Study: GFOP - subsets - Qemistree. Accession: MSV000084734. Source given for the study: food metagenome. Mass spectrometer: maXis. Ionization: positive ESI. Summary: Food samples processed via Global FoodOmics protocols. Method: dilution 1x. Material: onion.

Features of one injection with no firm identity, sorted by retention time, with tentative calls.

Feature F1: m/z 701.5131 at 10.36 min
{"Mz": [81.0720, 95.0885, 109.1034, 121.1022, 123.1157, 183.0420, 239.2386, 245.2305, 263.2359, 313.2749, 337.2719, 365.1072, 559.4750, 560.4778, 573.4854, 575.5044, 576.5089, 577.5147, 601.5217, 603.5378, 698.4543, 698.9505], "int": [3, 4, 6, 3, 3, 9, 8, 3, 6, 10, 9, 4, 31, 11, 4, 100, 43, 9, 3, 5, 5, 3], "annotation": ["", "", "", "", "", "C5H12O5P+", "", "", "C18H31O+", "C19H37O3+", "", "", "C36H63O4+", "", "C37H65O4+", "C37H67O4+", "", "", "", "C39H71O4+ (loss of H3PO4)", "", ""]}
Interpretation: Tentatively CCCCCC=CCC=CCCCCCCCC(=O)OCC(COP(=O)(O)OCC)OC(=O)CCCCCCCCCCCCCCC or a related isomer (C39H73O8P, [M+H]+). Class: Glycerophospholipids. A better scan would help confirm this.
Chance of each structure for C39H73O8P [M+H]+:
  1-palmitoyl-2-linoleoyl-glycero-3-phosphoethanol, CCCCCC=CCC=CCCCCCCCC(=O)OC(COC(=O)CCCCCCCCCCCCCCC)COP(=O)(O)OCC: 30%
  CCCCCC=CCC=CCCCCCCCC(=O)OCC(COP(=O)(O)OCC)OC(=O)CCCCCCCCCCCCCCC: 13%
  other: 57%

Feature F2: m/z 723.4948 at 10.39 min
{"Mz": [109.1000, 148.9974, 150.0005, 167.0066, 263.2367, 337.2744, 443.2498, 467.2484, 551.5046, 575.5060, 576.5098, 577.5081, 585.4937, 597.4893, 598.4891, 599.4993, 600.5074, 601.5173, 602.5143, 625.5244, 721.4786, 723.4965], "int": [11, 100, 5, 8, 7, 10, 7, 10, 6, 33, 16, 6, 25, 56, 28, 29, 14, 22, 11, 6, 8, 97], "annotation": ["", "C2H7NaO4P+", "", "", "C18H31O+", "C21H37O3+", "", "", "C35H67O4+", "C37H67O4+", "", "", "", "", "", "C37H68NaO4+", "", "C37H70NaO4+", "", "", "", "C39H73NaO8P+ precursor"]}
Interpretation: Tentatively CCCCCC=CCC=CCCCCCCCC(=O)OCC(COP(=O)(O)OCC)OC(=O)CCCCCCCCCCCCCCC or a related isomer (C39H73O8P, [M+Na]+). Class: Glycerophospholipids.
Chance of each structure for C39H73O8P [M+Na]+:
  1-palmitoyl-2-linoleoyl-glycero-3-phosphoethanol, CCCCCC=CCC=CCCCCCCCC(=O)OC(COC(=O)CCCCCCCCCCCCCCC)COP(=O)(O)OCC: 30%
  CCCCCC=CCC=CCCCCCCCC(=O)OCC(COP(=O)(O)OCC)OC(=O)CCCCCCCCCCCCCCC: 20%
  CCCCCC=CCC=CCCCCCCCC(=O)OC(COC(=O)C(C)CCCCCCCCCCCCC)COP(=O)(O)OCC: 4%
  other: 46%

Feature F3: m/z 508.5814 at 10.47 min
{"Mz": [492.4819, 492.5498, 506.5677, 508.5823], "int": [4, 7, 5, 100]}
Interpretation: Composition C35H74N+; not identified further.

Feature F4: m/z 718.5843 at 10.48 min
{"Mz": [95.0863, 109.1002, 254.2493, 254.2841, 266.2845, 267.2876, 272.2591, 273.2621, 284.2950, 285.2979, 302.3047, 520.5099, 521.5142, 538.5206, 539.5233, 540.5258, 556.5311, 557.5330, 558.5379], "int": [1, 1, 2, 2, 14, 3, 12, 2, 24, 5, 3, 9, 3, 100, 39, 7, 28, 11, 2], "annotation": ["", "", "", "", "C18H36N+", "", "C16H34NO2+", "", "C18H38NO+", "", "", "C34H66NO2+", "", "C34H68NO3+", "", "", "C34H70NO4+", "", ""]}
Interpretation: Likely the lipid HexCer 34:0;O3 (C40H79NO9, [M+H]+).

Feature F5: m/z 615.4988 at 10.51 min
{"Mz": [93.0705, 95.0863, 107.0856, 109.1017, 121.1001, 123.1167, 133.1009, 135.1163, 147.1185, 149.1320, 163.1498, 261.2212, 263.2386, 335.2586, 336.2625, 337.2717, 339.2842, 523.4534, 541.4597, 597.4874, 598.4930, 615.5000], "int": [7, 6, 6, 10, 6, 8, 9, 12, 6, 8, 7, 19, 6, 32, 7, 33, 6, 11, 10, 24, 9, 100], "annotation": ["C7H9+", "C7H11+", "C8H11+", "C8H13+", "", "C9H15+", "C10H13+", "C10H15+", "", "C11H17+", "", "C18H29O+", "", "C21H35O3+", "", "", "", "C36H59O2+ (loss of C3H8O3)", "C36H61O3+ (loss of C3H6O2)", "C39H65O4+ (loss of H2O)", "", "C39H67O5+ precursor"]}
Interpretation: Composition C39H67O5+; not identified further. Class: Glycerolipids.

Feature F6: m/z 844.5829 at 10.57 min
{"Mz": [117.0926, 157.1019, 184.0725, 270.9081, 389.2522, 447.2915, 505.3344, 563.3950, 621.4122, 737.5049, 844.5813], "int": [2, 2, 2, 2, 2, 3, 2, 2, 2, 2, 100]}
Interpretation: Composition C47H84NNaO8P+; not identified further. This ion alone may not settle the call.

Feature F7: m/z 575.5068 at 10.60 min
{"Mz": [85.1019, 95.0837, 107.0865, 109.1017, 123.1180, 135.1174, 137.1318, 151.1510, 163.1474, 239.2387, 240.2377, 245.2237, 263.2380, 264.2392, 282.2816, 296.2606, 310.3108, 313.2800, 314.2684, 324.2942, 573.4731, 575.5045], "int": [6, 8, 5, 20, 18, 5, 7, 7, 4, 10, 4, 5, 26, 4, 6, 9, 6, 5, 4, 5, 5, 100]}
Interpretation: Best ion formula, uncertain: C37H67O4+. A better scan would help confirm this.

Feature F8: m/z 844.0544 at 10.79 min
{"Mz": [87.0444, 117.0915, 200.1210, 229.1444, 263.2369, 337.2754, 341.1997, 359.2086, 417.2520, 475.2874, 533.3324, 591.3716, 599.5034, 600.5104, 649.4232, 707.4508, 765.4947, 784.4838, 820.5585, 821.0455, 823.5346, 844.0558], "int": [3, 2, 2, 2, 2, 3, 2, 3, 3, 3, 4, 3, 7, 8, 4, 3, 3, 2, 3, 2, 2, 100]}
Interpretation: Fragments with one fitting formula: 117.0915 C6H13O2+, 87.0444 C4H7O2+. No confident formula. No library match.

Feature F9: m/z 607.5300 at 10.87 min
{"Mz": [95.0871, 179.1428, 263.2389, 277.2176, 308.2942, 313.2705, 327.2905, 328.2964, 337.2746, 338.2789, 351.2550, 352.2552, 589.4800, 589.5215, 590.5226, 604.4319], "int": [7, 15, 7, 12, 6, 9, 100, 26, 72, 23, 9, 5, 11, 25, 14, 5], "annotation": ["", "C12H19O+", "", "C18H29O2+", "", "", "C20H39O3+", "", "C21H37O3+", "", "C21H35O4+", "", "", "C38H69O4+ (loss of H2O)", "", ""]}
Interpretation: Best ion formula, uncertain: C38H71O5+.

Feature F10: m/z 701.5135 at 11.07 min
{"Mz": [95.0849, 113.0416, 183.0429, 252.2694, 263.2374, 282.2796, 300.2898, 301.2923, 313.2729, 337.2726, 370.3125, 384.3241, 398.3432, 402.2849, 430.3160, 573.4808, 575.5048, 576.5060, 577.5153, 578.5286, 698.4582, 698.9540], "int": [6, 12, 8, 6, 7, 33, 60, 16, 15, 10, 13, 6, 9, 9, 6, 8, 100, 46, 19, 8, 11, 9], "annotation": ["C7H11+", "", "", "", "C18H31O+", "", "", "", "C19H37O3+", "C21H37O3+", "", "", "", "", "", "", "C37H67O4+", "", "", "", "", ""]}
Interpretation: Tentatively CCCCCC=CCC=CCCCCCCCC(=O)OCC(COP(=O)(O)OCC)OC(=O)CCCCCCCCCCCCCCC or a related isomer (C39H73O8P, [M+H]+). Class: Glycerophospholipids. A better scan would help confirm this.
Chance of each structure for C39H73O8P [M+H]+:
  1-palmitoyl-2-linoleoyl-glycero-3-phosphoethanol, CCCCCC=CCC=CCCCCCCCC(=O)OC(COC(=O)CCCCCCCCCCCCCCC)COP(=O)(O)OCC: 30%
  CCCCCC=CCC=CCCCCCCCC(=O)OCC(COP(=O)(O)OCC)OC(=O)CCCCCCCCCCCCCCC: 12%
  other: 58%

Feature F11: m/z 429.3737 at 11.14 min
{"Mz": [135.0802, 137.0968, 139.0748, 149.0963, 163.1122, 164.0834, 165.0911, 166.0952, 175.1107, 177.0911, 177.1256, 187.1102, 191.1055, 192.1125, 201.1283, 205.1219, 206.1247, 219.1366, 233.1548, 247.1702, 289.2161, 429.3743], "int": [3, 5, 2, 9, 12, 14, 100, 11, 4, 13, 3, 3, 13, 2, 3, 15, 3, 7, 3, 2, 2, 12], "annotation": ["", "C9H13O+", "", "C10H13O+", "C11H15O+", "C10H12O2+•", "C10H13O2+", "", "", "C11H13O2+", "", "", "", "", "", "C13H17O2+", "", "", "", "", "", "C29H49O2+ precursor"]}
Interpretation: C29H49O2+; most likely C29H48O2 as [M+H]+. No structure assigned. Class: Prenol lipids.
Chance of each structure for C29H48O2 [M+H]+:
  C=C(C)CCCC(C)CCCC(C)CCCC1(C)CCc2c(C)c(O)c(C)c(C)c2O1: 30%
  C=C(C)C(CCC(C)CCCC(C)C)CCC1(C)CCc2c(C)c(O)c(C)c(C)c2O1: 3%
  other: 67%

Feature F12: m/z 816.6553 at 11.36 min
{"Mz": [262.2549, 263.2386, 280.2658, 298.2727, 316.2852, 356.3528, 618.5869, 636.5962, 637.6001, 638.6084, 654.6057, 655.6093, 656.6056, 814.5364, 815.0399], "int": [20, 5, 30, 16, 8, 11, 23, 100, 38, 9, 55, 18, 5, 25, 17], "annotation": ["", "", "", "C18H36NO2+", "C18H38NO3+", "C22H46NO2+", "", "C40H78NO4+", "", "C40H80NO4+", "C40H80NO5+", "", "", "", ""]}
Interpretation: Tentatively the lipid HexCer 40:1;O4 (C46H89NO10, [M+H]+).

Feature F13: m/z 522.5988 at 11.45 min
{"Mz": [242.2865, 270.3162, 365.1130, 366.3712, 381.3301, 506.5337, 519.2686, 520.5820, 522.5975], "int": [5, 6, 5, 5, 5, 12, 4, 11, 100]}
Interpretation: Composition C36H76N+; not identified further. A better scan would help confirm this.

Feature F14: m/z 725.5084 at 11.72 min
{"Mz": [97.1028, 148.9973, 167.0073, 443.2527, 575.5005, 576.5109, 577.5269, 578.5214, 597.4859, 598.4882, 599.5048, 600.5098, 601.5138, 667.4495, 667.7932, 685.4355, 722.4757, 723.4945, 725.5090], "int": [5, 100, 9, 7, 9, 10, 17, 9, 33, 11, 35, 17, 5, 7, 9, 6, 16, 41, 42], "annotation": ["", "C2H7NaO4P+", "C2H9NaO5P+", "C21H41NaO6P+", "", "", "", "", "", "", "", "", "", "", "", "", "", "", "C39H75NaO8P+ precursor"]}
Interpretation: C39H75NaO8P+; most likely C39H75O8P as [M+Na]+. No structure assigned. Class: Glycerophospholipids.
Chance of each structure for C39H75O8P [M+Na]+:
  1-palmitoyl-2-oleoyl-glycero-3-phosphoethanol, CCCCCCCCC=CCCCCCCCC(=O)OC(COC(=O)CCCCCCCCCCCCCCC)COP(=O)(O)OCC: 30%
  CCCCCCCCC=CCCCCCCCC(=O)OCC(COP(=O)(O)OCC)OC(=O)CCCCCCCCCCCCCCC: 11%
  other: 59%

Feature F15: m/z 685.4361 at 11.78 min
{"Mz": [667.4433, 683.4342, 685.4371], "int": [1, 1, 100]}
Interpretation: Composition C42H63NaO4P+; not identified further. This ion alone may not settle the call.

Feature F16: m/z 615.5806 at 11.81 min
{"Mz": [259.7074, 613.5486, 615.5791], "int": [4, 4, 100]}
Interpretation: Composition C38H76N2NaO2+; not identified further. This ion alone may not settle the call.

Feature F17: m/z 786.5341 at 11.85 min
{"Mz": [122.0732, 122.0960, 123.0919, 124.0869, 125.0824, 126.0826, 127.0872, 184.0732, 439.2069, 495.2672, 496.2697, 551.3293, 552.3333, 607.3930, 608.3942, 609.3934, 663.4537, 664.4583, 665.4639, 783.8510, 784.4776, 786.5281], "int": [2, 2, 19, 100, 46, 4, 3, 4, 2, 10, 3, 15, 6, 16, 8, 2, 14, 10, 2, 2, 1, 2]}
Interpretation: Fragments with one fitting formula: 124.0869 C6H10N3+, 123.0919 C7H11N2+. No confident formula. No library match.

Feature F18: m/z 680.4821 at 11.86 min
{"Mz": [439.2034, 440.2085, 495.2660, 496.2693, 497.2737, 551.3287, 551.5034, 552.2546, 552.3345, 552.5040, 553.3344, 607.3187, 607.3923, 608.3983, 609.3940, 663.3599, 663.4541, 664.4595, 665.4630, 677.4091, 677.4846, 678.4201], "int": [16, 6, 73, 28, 6, 99, 5, 3, 37, 4, 7, 4, 100, 39, 10, 3, 58, 30, 7, 16, 3, 8], "annotation": ["C26H32O4P+", "", "C30H40O4P+", "", "", "C34H48O4P+", "", "", "", "", "", "", "C38H56O4P+ (loss of C4H11N)", "", "", "", "C42H64O4P+ (loss of NH3)", "C42H65O4P+•", "", "", "", ""]}
Interpretation: [M+NH4]+ of C42H63O4P, probably Tris(2,4-di-tert-butylphenyl)phosphate, CC(C)(C)c1ccc(OP(=O)(Oc2ccc(C(C)(C)C)cc2C(C)(C)C)Oc2ccc(C(C)(C)C)cc2C(C)(C)C)c(C(C)(C)C)c1. Class: Organic phosphoric acids and derivatives.
Chance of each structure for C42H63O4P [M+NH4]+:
  Tris(2,4-di-tert-butylphenyl)phosphate, CC(C)(C)c1ccc(OP(=O)(Oc2ccc(C(C)(C)C)cc2C(C)(C)C)Oc2ccc(C(C)(C)C)cc2C(C)(C)C)c(C(C)(C)C)c1: 80%
  other: 20%

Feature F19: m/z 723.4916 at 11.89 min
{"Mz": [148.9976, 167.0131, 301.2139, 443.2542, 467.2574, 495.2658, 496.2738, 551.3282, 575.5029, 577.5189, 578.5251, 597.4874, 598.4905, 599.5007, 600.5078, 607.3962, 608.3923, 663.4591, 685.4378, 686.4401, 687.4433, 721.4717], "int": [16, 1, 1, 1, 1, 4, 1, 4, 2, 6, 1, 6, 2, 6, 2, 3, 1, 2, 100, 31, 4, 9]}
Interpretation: Best ion formula, uncertain: C39H73NaO8P+. Some main peaks are unassigned, so the spectrum may be mixed.

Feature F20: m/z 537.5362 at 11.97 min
{"Mz": [254.2509, 281.2956, 282.2796, 283.2808, 284.2864, 299.3057, 300.3093, 535.3267, 537.5389], "int": [2, 14, 100, 19, 2, 26, 5, 5, 5], "annotation": ["", "C18H37N2+", "C18H36NO+", "", "", "C18H39N2O+", "", "", "C34H69N2O2+ precursor"]}
Interpretation: Tentatively N-[2-(hexadecanoylamino)ethyl]hexadecanamide, CCCCCCCCCCCCCCCC(=O)NCCNC(=O)CCCCCCCCCCCCCCC or a related isomer (C34H68N2O2, [M+H]+). Class: Fatty Acyls.
Chance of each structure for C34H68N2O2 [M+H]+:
  N-[2-(hexadecanoylamino)ethyl]hexadecanamide, CCCCCCCCCCCCCCCC(=O)NCCNC(=O)CCCCCCCCCCCCCCC: 68%
  other: 32%

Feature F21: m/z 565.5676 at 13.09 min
{"Mz": [281.2963, 282.2794, 283.2821, 284.2851, 299.3071, 300.3070, 309.3265, 310.2281, 310.3100, 311.3145, 312.3161, 327.3364, 328.3387, 365.1048, 563.3766, 565.5621], "int": [11, 100, 21, 3, 23, 3, 15, 2, 94, 17, 4, 23, 3, 2, 4, 10], "annotation": ["C18H37N2+", "C18H36NO+", "", "", "C18H39N2O+", "", "C20H41N2+", "", "C20H40NO+", "", "", "C20H43N2O+", "", "", "", "C36H73N2O2+ precursor"]}
Interpretation: Tentatively N-[2-(hexadecanoylamino)ethyl]octadecanamide, CCCCCCCCCCCCCCCCCC(=O)NCCNC(=O)CCCCCCCCCCCCCCC or a related isomer (C36H72N2O2, [M+H]+). Class: Fatty Acyls.
Chance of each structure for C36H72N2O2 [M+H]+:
  N-[2-(hexadecanoylamino)ethyl]octadecanamide, CCCCCCCCCCCCCCCCCC(=O)NCCNC(=O)CCCCCCCCCCCCCCC: 64%
  other: 36%

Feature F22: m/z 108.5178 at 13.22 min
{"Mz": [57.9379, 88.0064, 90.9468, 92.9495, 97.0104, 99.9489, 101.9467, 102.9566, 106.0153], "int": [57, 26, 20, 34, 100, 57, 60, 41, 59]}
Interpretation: Likely inorganic or metal-containing ion. A better scan would help confirm this.

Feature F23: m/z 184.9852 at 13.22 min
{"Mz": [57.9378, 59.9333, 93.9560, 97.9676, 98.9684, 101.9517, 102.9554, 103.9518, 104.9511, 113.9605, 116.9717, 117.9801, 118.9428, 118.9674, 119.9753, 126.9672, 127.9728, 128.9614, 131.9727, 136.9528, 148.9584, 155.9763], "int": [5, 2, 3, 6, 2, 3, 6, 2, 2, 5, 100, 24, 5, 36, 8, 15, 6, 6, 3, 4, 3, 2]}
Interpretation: Likely inorganic or metal-containing ion.

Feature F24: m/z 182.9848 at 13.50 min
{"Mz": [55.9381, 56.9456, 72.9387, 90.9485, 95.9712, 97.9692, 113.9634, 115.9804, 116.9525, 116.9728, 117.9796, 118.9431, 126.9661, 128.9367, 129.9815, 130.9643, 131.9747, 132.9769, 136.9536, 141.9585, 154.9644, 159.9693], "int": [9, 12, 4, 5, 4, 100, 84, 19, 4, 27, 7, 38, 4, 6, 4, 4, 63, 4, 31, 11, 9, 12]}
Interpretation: Likely inorganic or metal-containing ion.
